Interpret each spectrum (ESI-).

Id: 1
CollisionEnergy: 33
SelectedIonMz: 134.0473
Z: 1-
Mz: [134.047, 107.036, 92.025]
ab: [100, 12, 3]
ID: Likely Adenine, Nc1nc[nH]c2ncnc1-2 or a close isomer (C5H5N5, [M-H]-). RT 3.5 min.
Annotated peaks: m/z 92.025 C4H2N3- (CH2N2 lost) | m/z 107.036 C4H3N4- (HCN lost) | m/z 134.047 C5H4N5- (precursor)
Candidates for C5H5N5 [M-H]-, with the chance of each: Adenine, Nc1nc[nH]c2ncnc1-2, p=0.39 | 1,6-dihydroimidazo[4,5-e][1,2,4]triazepine, C1=NNC=Nc2nc[nH]c21, p=0.07 | 2-Aminopurine, Nc1ncc2[nH]cnc2n1, p=0.04 | 3H-imidazo[4,5-b]pyrazin-5-amine, Nc1cnc2nc[nH]c2n1, p=0.03 | none of these, p=0.47

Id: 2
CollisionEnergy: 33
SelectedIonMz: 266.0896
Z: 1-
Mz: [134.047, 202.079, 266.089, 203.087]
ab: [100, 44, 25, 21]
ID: [M-H]- of C10H13N5O4; best candidate, uncertain: Adenosine, Nc1ncnc2c1ncn2C1OC(CO)C(O)C1O. RT 3.7 min.
Annotated peaks: m/z 134.047 C5H4N5- | m/z 266.089 C10H12N5O4- (precursor)
Candidates for C10H13N5O4 [M-H]-, with the chance of each: Adenosine, Nc1ncnc2c1ncn2C1OC(CO)C(O)C1O, p=0.53 | none of these, p=0.47

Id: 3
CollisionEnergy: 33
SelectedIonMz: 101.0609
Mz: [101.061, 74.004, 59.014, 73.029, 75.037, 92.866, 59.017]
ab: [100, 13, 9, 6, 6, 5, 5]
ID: Ion C5H9O2-, likely [M-H]- of C5H10O2; structure open. The spectrum may be mixed. RT 3.4 min.

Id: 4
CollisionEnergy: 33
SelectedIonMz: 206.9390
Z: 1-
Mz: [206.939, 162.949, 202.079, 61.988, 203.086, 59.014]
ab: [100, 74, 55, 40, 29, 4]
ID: Precursor loses CO2 to 162.949. No formula scored well. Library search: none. RT 3.1 min.

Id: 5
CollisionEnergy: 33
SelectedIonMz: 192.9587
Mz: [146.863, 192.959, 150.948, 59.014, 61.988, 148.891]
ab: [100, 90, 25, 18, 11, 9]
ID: Likely inorganic or metal-containing ion. RT 3.4 min.

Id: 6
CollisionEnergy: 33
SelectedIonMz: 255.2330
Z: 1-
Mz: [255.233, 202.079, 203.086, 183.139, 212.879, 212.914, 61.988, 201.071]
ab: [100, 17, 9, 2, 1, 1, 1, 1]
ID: Ion C16H31O2-, likely [M-H]- of C16H32O2; structure open. RT 3.0 min.

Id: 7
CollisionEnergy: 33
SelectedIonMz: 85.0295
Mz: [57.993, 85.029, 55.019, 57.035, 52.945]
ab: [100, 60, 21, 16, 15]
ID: Ion formula C4H5O2-; adduct and structure open. This scan alone may not settle the call. The spectrum may be mixed. RT 3.3 min.

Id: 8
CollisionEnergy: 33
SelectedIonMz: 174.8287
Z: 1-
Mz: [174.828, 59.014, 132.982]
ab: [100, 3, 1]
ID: Likely inorganic or metal-containing ion. This scan alone may not settle the call. RT 3.5 min.

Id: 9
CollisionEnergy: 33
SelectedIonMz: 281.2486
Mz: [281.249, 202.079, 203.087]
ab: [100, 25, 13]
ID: Ion C18H33O2-, likely [M-H]- of C18H34O2; structure open. RT 3.6 min.

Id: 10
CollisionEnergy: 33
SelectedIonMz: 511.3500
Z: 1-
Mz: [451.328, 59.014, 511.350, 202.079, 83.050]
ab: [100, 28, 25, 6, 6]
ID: Ion formula probably C26H47N4O6-. Likely class: Lactams. RT 2.9 min.
Annotated peaks: m/z 59.014 C2H3O2- | m/z 83.050 C5H7O- | m/z 451.328 C24H43N4O4- (C2H4O2 lost) | m/z 511.350 C26H47N4O6- (precursor)

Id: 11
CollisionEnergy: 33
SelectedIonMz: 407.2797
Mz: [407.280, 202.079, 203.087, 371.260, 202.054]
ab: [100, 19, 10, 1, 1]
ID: Ion formula C24H39O5-; adduct and structure open. RT 3.7 min.

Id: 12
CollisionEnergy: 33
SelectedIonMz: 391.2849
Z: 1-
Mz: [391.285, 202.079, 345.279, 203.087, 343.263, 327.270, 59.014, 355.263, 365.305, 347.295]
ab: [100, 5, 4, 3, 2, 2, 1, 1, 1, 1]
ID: Ion formula C24H39O4-; adduct and structure open. Likely class: Steroids and steroid derivatives. RT 2.9 min.
Annotated peaks: m/z 59.014 C2H3O2- | m/z 327.270 C23H35O- (CH2O2 + H2O lost) | m/z 343.263 C23H35O2- (CH4O2 lost) | m/z 345.279 C23H37O2- (CH2O2 lost) | m/z 347.295 C23H39O2- (CO2 lost) | m/z 355.263 C24H35O2- (2 H2O lost) | m/z 391.285 C24H39O4- (precursor)

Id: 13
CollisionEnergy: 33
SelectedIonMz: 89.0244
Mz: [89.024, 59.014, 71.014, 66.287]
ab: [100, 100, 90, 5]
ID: Tentatively Glyceraldehyde, O=CC(O)CO or a related isomer (C3H6O3, [M-H]-). RT 3.1 min.
Annotated peaks: m/z 59.014 C2H3O2- (CH2O lost) | m/z 71.014 C3H3O2- (H2O lost) | m/z 89.024 C3H5O3- (precursor)
Candidates for C3H6O3 [M-H]-, with the chance of each: Lactic acid, CC(O)C(=O)O, p=0.30 | Glyceraldehyde, O=CC(O)CO, p=0.23 | none of these, p=0.47

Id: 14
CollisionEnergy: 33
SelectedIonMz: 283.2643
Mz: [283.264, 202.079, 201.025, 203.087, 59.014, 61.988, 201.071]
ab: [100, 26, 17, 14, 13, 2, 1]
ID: Ion C18H35O2-, likely [M-H]- of C18H36O2; structure open. RT 3.2 min.

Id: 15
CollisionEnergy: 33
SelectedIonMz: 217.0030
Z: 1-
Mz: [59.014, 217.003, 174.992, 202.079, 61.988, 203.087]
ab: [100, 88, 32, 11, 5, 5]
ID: Precursor loses C2H2O to 174.992. Small ions: 59.014 C2H3O2-. No formula scored well. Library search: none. RT 2.9 min.

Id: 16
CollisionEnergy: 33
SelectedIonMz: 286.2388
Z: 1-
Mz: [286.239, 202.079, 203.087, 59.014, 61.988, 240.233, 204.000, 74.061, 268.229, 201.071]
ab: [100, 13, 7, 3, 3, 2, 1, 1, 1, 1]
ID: Ion formula probably C16H32NO3-. RT 3.0 min.

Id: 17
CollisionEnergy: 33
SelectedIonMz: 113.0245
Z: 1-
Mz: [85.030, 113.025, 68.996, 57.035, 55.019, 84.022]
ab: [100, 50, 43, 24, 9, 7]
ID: Ion C5H5O3-, likely [M-H]- of C5H6O3; structure open. This scan alone may not settle the call. RT 2.9 min.
Annotated peaks: m/z 55.019 C3H3O- (C2H2O2 lost) | m/z 57.035 C3H5O- (C2O2 lost) | m/z 85.030 C4H5O2- (CO lost) | m/z 113.025 C5H5O3- (precursor)
Candidates for C5H6O3 [M-H]-, with the chance of each: CC1=C(O)C(=O)CO1, p=0.31 | 2-oxopent-4-enoate, C=CCC(=O)C(=O)O, p=0.05 | 3-hydroxy-4-methyl-2H-furan-5-one, CC1=C(O)COC1=O, p=0.03 | 5-hydroxy-2-oxopent-3-enal, O=CC(=O)C=CCO, p=0.03 | 1,5-dihydroxypenta-1,4-dien-3-one, O=C(C=CO)C=CO, p=0.03 | none of these, p=0.55

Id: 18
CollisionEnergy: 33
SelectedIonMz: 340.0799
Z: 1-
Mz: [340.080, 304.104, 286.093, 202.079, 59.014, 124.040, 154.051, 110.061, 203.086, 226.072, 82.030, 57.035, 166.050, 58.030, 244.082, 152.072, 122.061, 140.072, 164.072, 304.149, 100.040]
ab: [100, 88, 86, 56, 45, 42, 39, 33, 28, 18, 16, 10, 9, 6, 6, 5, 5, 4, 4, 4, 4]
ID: Precursor loses HCl to 304.104. Small ions: 166.050 C8H8NO3-, 154.051 C7H8NO3-, 152.072 C8H10NO2-, 124.040 C6H6NO2-, 122.061 C7H8NO-, 110.061 C6H8NO-, 82.030 C4H4NO-, 59.014 C2H3O2-, 58.030 C2H4NO-, 57.035 C3H5O-. No formula scored well. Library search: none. RT 3.5 min.

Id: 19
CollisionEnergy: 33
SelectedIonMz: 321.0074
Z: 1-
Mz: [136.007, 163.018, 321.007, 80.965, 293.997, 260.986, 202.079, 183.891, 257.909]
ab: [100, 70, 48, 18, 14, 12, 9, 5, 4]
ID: Precursor loses HCN to 293.997, C2H4O2 to 260.986. No formula scored well. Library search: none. RT 3.3 min.

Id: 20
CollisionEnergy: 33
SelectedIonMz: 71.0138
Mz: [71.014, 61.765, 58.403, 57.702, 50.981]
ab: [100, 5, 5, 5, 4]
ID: Ion formula C3H3O2-; adduct and structure open. This ion alone may not settle the call. RT 3.1 min.

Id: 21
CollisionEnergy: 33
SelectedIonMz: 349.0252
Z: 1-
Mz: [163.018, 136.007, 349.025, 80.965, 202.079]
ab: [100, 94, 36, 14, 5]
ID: Tentative formulas, best first: C13H9N4O6S- (score 0.17, explains 85%). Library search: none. RT 3.3 min.

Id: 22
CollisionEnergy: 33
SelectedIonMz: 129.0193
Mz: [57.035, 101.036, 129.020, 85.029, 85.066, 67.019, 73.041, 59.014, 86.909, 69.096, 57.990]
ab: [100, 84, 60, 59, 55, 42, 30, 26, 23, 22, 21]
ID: Ion formula C5H5O4-; adduct and structure open. The spectrum may be mixed. RT 3.1 min.

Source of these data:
Acquired on: Thermo Orbitrap Exploris 120
Run type: pooled QC
This injection: material: Colon; chromatography: HILIC; ACQUITY UPLC BEH Amide (150 x 2.1 mm, 1.7 μm)
Study: The colon tissues from TIGARf/f mice,DSS-induced TIGARf/f mice,TIGARf/fVil1-Cre mice and DSS-induced TIGARf/fVil1-Cre mice
Repository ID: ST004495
